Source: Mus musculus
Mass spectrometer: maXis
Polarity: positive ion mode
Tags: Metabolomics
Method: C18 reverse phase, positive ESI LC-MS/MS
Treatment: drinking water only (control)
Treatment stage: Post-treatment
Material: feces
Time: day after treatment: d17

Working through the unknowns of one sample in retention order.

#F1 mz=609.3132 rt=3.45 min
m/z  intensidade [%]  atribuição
86.0952  15  C5H12N+
101.0718  10  C4H9N2O+
110.0719  20  C5H8N3+
116.0694  22
120.0807  38  C8H10N+
126.0566  8
136.0786  10
152.0705  9  C8H10NO2+
169.1338  11  C9H17N2O+
170.0802  32  C8H12NO3+
186.1295  8
187.1443  11  C9H19N2O2+
188.0911  18  C8H14NO4+
204.0919  9
206.1016  100  C8H16NO5+
211.1455  10  C11H19N2O2+
221.1292  12  C12H17N2O2+
229.1490  9
239.1359  9  C7H19N4O5+
244.0927  10  C9H14N3O5+
249.1228  15  C13H17N2O3+
258.1077  10  C10H16N3O5+
263.1378  40  C14H19N2O3+
264.1408  20
265.1536  50  C14H21N2O3+
266.1564  17
283.1647  21  C14H23N2O4+
285.1388  9
293.1472  23
299.1685  10
301.1749  20  C14H25N2O5+
311.1604  14  C15H23N2O5+
319.1867  26  C14H27N2O6+
329.1664  9
347.1787  15
440.2119  12
Ion C29H45N4O10+, likely [M+H]+ of C29H44N4O10; structure open.

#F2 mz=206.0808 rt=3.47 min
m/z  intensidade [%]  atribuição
103.0544  4  C8H7+
104.0501  4  C7H6N+
118.0645  8  C8H8N+
128.0494  66  C9H6N+
129.0523  9
131.0481  4  C9H7O+
132.0446  15  C8H6NO+
146.0601  100  C9H8NO+
147.0628  15
[M+H]+ of C11H11NO3; best candidate, uncertain: Methyl oxindole-3-acetate, COC(=O)CC1C(=O)Nc2ccccc21.
Candidates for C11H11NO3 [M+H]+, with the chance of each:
  Methyl oxindole-3-acetate, COC(=O)CC1C(=O)Nc2ccccc21 68%
  2-(4-oxo-2,3-dihydro-1H-quinolin-2-yl)acetic acid, O=C(O)CC1CC(=O)c2ccccc2N1 4%
  not listed 28%

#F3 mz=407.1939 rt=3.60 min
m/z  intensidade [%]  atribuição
85.0855  9
107.0493  12  C7H7O+
109.0671  9
116.0679  11
120.0827  21
121.0651  11  C8H9O+
124.0766  19  C7H10NO+
130.0662  11  C9H8N+
131.0872  13
135.0797  11  C9H11O+
137.0583  18  C6H10NaO2+
146.0573  10  C7H9NNaO+
159.1190  12
162.0561  10  C9H8NO2+
163.0472  9  C6H8N2NaO2+
166.0932  10
171.0751  11
171.1167  12  C13H15+
175.1186  9
180.1012  11  C10H14NO2+
192.0965  10
202.0847  29
207.0658  9  C11H11O4+
213.0894  9
213.1266  11
217.1107  9
218.0202  10
225.0725  9
233.1211  9
251.1490  10
265.0735  10
273.1068  11
288.0573  10
305.2336  10
405.2478  9
407.1940  100  C22H28N2NaO4+ precursor
Ion C22H28N2NaO4+, likely [M+Na]+ of C22H28N2O4; structure open. This ion alone may not settle the call.

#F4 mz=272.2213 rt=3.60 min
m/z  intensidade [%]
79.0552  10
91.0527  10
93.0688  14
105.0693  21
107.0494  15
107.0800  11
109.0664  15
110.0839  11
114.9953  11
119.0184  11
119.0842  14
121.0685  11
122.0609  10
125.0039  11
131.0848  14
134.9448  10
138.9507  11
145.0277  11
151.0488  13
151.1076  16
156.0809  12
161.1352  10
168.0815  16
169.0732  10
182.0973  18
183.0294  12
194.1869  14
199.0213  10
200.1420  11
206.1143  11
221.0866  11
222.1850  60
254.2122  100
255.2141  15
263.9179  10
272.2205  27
Composition C15H30NO3+; not identified further.

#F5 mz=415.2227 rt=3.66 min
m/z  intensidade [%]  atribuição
107.0487  35  C7H7O+
109.0653  13  C7H9O+
120.0798  17  C8H10N+
121.0831  15
122.0963  46  C8H12N+
127.0873  13  C6H11N2O+
132.0816  31  C9H10N+
137.0589  65  C8H9O2+
138.0610  16
149.0603  15  C9H9O2+
159.0923  66  C10H11N2+
160.0931  12
165.0227  11
179.0712  21  C10H11O3+
182.1183  71  C10H16NO2+
183.1194  23
187.0866  25  C11H11N2O+
194.0807  23  C10H12NO3+
213.1393  14  C14H17N2+
220.1327  100  C13H18NO2+
231.1295  14
237.1580  47  C13H21N2O2+
238.1614  16
247.1795  26  C15H23N2O+
250.1427  91  C14H20NO3+
251.0890  13
251.1459  18
253.0977  12  C15H13N2O2+
258.1573  19
267.1687  52  C14H23N2O3+
301.1527  24  C17H21N2O3+
307.2022  21  C17H27N2O3+
396.2886  13
413.2486  44
413.3033  17
415.2245  14  C23H31N2O5+ precursor
Ion C23H31N2O5+, likely [M+H]+ of C23H30N2O5; structure open.
Candidates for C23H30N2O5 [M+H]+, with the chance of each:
  COc1cc(CCC(=O)NCCCCNC(=O)CCc2ccc(O)cc2)ccc1O (in silico) 17%
  not listed 83%

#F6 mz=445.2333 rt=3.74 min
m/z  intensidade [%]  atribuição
107.0515  4
114.0894  4
120.0808  4  C8H10N+
122.0358  5
123.0406  5  C2H7N2O4+
137.0593  83  C8H9O2+
138.0632  8
140.0791  5
159.0561  3
159.0946  4
173.1246  4
179.0691  24  C10H11O3+
188.0756  4
231.0658  4  C13H11O4+
233.0771  19  C8H13N2O6+
234.0810  4
249.1629  3
250.1434  100  C14H20NO3+
251.1472  18
252.1470  3
253.1556  5  C13H21N2O3+
264.1375  3
267.1695  70  C14H23N2O3+
268.1731  9
445.2328  8  C24H33N2O6+ precursor
[M+H]+ of C24H32N2O6; best candidate, uncertain: JBIR-94, COc1cc(CCC(=O)NCCCCNC(=O)CCc2ccc(O)c(OC)c2)ccc1O.
Candidates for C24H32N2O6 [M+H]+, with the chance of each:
  JBIR-94, COc1cc(CCC(=O)NCCCCNC(=O)CCc2ccc(O)c(OC)c2)ccc1O 59%
  COc1ccc(CCC(=O)NCCCCNC(=O)CCc2ccc(OC)c(O)c2)cc1O (in silico) 3%
  not listed 38%

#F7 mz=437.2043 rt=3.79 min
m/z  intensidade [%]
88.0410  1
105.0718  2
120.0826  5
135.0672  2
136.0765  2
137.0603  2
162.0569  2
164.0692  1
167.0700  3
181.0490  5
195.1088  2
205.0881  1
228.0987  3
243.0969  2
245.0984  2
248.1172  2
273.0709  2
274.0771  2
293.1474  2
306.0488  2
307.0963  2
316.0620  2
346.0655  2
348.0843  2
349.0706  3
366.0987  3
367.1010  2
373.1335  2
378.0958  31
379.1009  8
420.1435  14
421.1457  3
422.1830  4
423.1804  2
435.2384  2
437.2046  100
Best ion formula, uncertain: C23H30N2NaO5+. This ion alone may not settle the call.

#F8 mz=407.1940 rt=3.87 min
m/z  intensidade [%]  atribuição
86.0964  9  C5H12N+
100.0759  11  C5H10NO+
101.0720  4  C4H9N2O+
109.1029  4
112.1119  37  C7H14N+
113.0728  3
113.1138  3
115.0055  3
120.0798  9  C8H10N+
124.1125  9  C8H14N+
126.1266  10  C8H16N+
127.0853  7
130.0676  2
141.1378  3  C8H17N2+
152.1051  3  C7H15NNaO+
165.0534  2
166.0859  2  C9H12NO2+
169.1331  38  C9H17N2O+
170.1336  3
173.0480  3
191.0568  4  C11H8N2Na+
195.1479  3
197.1257  3  C8H18N2NaO2+
203.0707  2  C12H11O3+
213.1594  58  C11H21N2O2+
214.1614  12
215.1061  3  C14H15O2+
215.1646  3
228.0986  2  C12H15NNaO2+
249.1009  4
289.1317  8
307.1393  6  C17H20N2NaO2+
361.1500  10  C20H22N2NaO3+
362.1573  3
405.2252  4
407.1931  100  C22H28N2NaO4+ precursor
Best ion formula, uncertain: C22H28N2NaO4+. This scan alone may not settle the call.

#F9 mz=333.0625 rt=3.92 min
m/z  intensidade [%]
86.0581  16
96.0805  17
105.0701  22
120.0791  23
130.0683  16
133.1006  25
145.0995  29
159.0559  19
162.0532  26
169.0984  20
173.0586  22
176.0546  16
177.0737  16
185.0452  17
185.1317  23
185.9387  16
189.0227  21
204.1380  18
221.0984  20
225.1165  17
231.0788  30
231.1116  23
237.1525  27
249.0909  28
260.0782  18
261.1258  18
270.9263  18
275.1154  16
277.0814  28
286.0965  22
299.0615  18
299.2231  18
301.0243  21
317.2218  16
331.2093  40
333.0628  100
Composition C12H14N4NaO4S+; not identified further. This ion alone may not settle the call.

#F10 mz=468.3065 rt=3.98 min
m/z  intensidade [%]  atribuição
93.0437  8  C5H5N2+
97.1004  8  C7H13+
110.0709  66  C5H8N3+
110.0984  6
116.0678  6
120.0802  6  C8H10N+
136.0729  6
136.9147  5
147.0389  5  C4H7N2O4+
147.1193  8
156.0757  100  C6H10N3O2+
157.0760  13  C10H9N2+
158.0582  6
179.1162  6
180.1039  6
185.0809  9  C9H13O4+
213.1605  12  C11H21N2O2+
215.1456  7
227.1744  6  C12H23N2O2+
235.1122  8  C17H15O+
236.1284  6  C13H18NO3+
241.1531  6  C12H21N2O3+
251.1575  6
277.0863  7
282.1528  6
294.2067  6  C17H28NO3+
331.1583  5
331.2062  6
344.1705  7
345.1808  9
448.2823  6
465.1920  9
465.2879  6
466.2002  6
466.2918  7
468.3083  53  C24H42N3O6+ precursor
Best ion formula, uncertain: C24H42N3O6+.
Candidates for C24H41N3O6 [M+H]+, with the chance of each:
  CCCCCCCCC1OOC(CCCCCCCC(=O)NC(Cc2cnc[nH]2)C(=O)O)O1 (in silico) 11%
  not listed 89%

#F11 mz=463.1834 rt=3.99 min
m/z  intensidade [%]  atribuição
91.0583  1
110.0130  1
110.0711  2
120.0841  1
125.0926  1  C6H14NaO+
142.1240  2
156.0135  1
156.0780  1  C9H11NNa+
177.0525  1  C8H10NaO3+
184.0168  3
185.0130  1
187.1437  4  C9H19N2O2+
199.0377  2
200.0383  1
213.1225  1
215.1368  1  C8H20N2NaO3+
257.0996  1  C10H18NaO6+
258.1416  1
281.1166  1
287.1363  4  C14H20N2NaO3+
291.1927  1
309.1114  1
321.1151  1
335.1307  1
391.2335  1
404.2869  1
422.1857  1
427.2109  1
439.1141  1
448.1580  4
448.3425  1
449.1677  1  C23H26N2NaO6+
460.1944  1
461.2523  1
461.2942  3
463.1835  100  C24H28N2NaO6+ precursor
Likely Diferuloyl putrescine, COc1cc(C=CC(=O)NCCCCNC(=O)C=Cc2ccc(O)c(OC)c2)ccc1O (C24H28N2O6, [M+Na]+). This ion alone may not settle the call.

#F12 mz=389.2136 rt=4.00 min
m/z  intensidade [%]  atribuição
84.0817  5
93.0713  5
97.0672  5
117.0711  6  C9H9+
119.0876  5
120.0825  6
125.0595  6  C7H9O2+
131.0487  5  C9H7O+
131.0839  5
137.0595  6  C8H9O2+
143.0818  5
145.1028  5
161.0622  6
161.0942  5
163.0751  5  C10H11O2+
193.0427  6
193.1247  5
197.1303  6
215.1363  5
219.0605  6
224.1414  5
239.0690  5
249.1264  6
253.0821  5
253.1591  5
259.1540  8  C13H23O5+
297.1878  5
317.1919  100  C14H30NaO6+
318.1963  15
331.1733  5
331.2100  7
344.1102  5
353.2463  12
369.1887  6
387.2044  6
389.2131  82  C17H34NaO8+ precursor
Ion C17H34NaO8+, likely [M+Na]+ of C17H34O8; structure open. This scan alone may not settle the call.
Candidates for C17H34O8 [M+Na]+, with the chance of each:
  CCCCOCCOCCOCCOCCOCCOCCC(=O)O 23%
  not listed 77%

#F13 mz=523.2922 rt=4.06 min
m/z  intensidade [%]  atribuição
86.0945  6
110.0703  7  C5H8N3+
120.0808  32  C8H10N+
121.0829  7
136.0741  8
143.1032  4
149.0948  5
149.1369  5
161.1312  5  C12H17+
162.0551  5  C9H8NO2+
169.0973  8  C8H13N2O2+
171.0750  7  C7H11N2O3+
173.0948  6
180.1028  10  C10H14NO2+
187.1388  5
211.1436  7  C11H19N2O2+
213.1021  5  C13H13N2O+
217.0554  6  C6H9N4O5+
217.1361  8
233.1635  24  C14H21N2O+
234.1686  5
261.1581  5  C15H21N2O2+
263.1383  100  C14H19N2O3+
264.1393  15
265.1426  7
276.0750  5  C16H10N3O2+
284.1599  5  C13H22N3O4+
301.1074  5  C17H17O5+
335.1757  5  C21H23N2O2+
411.2474  6
426.2178  5  C27H28N3O2+
480.2383  5
481.2415  9  C26H33N4O5+
490.2489  5
521.2535  6
521.3220  10
Ion C29H39N4O5+, likely [M+H]+ of C29H38N4O5; structure open. This scan alone may not settle the call.
Candidates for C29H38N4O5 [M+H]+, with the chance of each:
  CCC(C)C(NC(=O)C(N)Cc1ccccc1)C(=O)N1CCCC1C(=O)NC(Cc1ccccc1)C(=O)O (in silico) 9%
  CC(C)CC(NC(=O)C(N)Cc1ccccc1)C(=O)N1CCCC1C(=O)NC(Cc1ccccc1)C(=O)O (in silico) 8%
  not listed 83%

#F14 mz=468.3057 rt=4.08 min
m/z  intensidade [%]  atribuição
83.0616  9  C4H7N2+
107.0844  8  C8H11+
109.1029  14
110.0711  100  C5H8N3+
110.0993  9
112.0854  10
116.0700  9  C5H10NO2+
131.0892  9
137.0589  10  C8H9O2+
146.0577  7
147.0797  8  C10H11O+
155.1031  9
156.0772  78  C6H10N3O2+
171.0762  7  C7H11N2O3+
175.1195  10
180.1014  23  C10H14NO2+
181.1183  7  C6H17N2O4+
199.1474  7  C15H19+
201.0963  8
204.1028  7  C12H14NO2+
207.9678  7
213.1627  10  C16H21+
215.1389  8  C10H19N2O3+
232.1290  8  C9H18N3O4+
250.1053  8
273.1859  8  C18H25O2+
280.1828  8
283.1957  8
309.1192  8
343.1652  9
347.1560  16
422.2993  20  C23H40N3O4+
423.3013  13
433.2393  8
465.1876  13
468.3043  89  C24H42N3O6+ precursor
Best ion formula, uncertain: C24H42N3O6+. This scan alone may not settle the call.

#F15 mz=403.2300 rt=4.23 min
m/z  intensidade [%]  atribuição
331.2084  100  C15H32NaO6+
332.2115  17
333.2148  4
403.2294  64  C18H36NaO8+ precursor
Ion C18H36NaO8+, likely [M+Na]+ of C18H36O8; structure open.
Candidates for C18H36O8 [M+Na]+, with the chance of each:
  CC(O)COC(C)COC(C)COC(C)COC(C)COCCC(=O)O 30%
  CCC(C)COCCOCCOCCOCCOCCOCCC(=O)O 12%
  CC(O)COC(C)COC(C)COC(C)COC(C)COC(C)C(=O)O (in silico) 3%
  not listed 55%

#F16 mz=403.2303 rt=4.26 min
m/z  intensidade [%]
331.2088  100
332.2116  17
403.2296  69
Ion C18H36NaO8+, likely [M+Na]+ of C18H36O8; structure open.
Candidates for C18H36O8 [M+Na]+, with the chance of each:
  CC(O)COC(C)COC(C)COC(C)COC(C)COCCC(=O)O 30%
  CCC(C)COCCOCCOCCOCCOCCOCCC(=O)O 12%
  CC(O)COC(C)COC(C)COC(C)COC(C)COC(C)C(=O)O (in silico) 3%
  not listed 55%
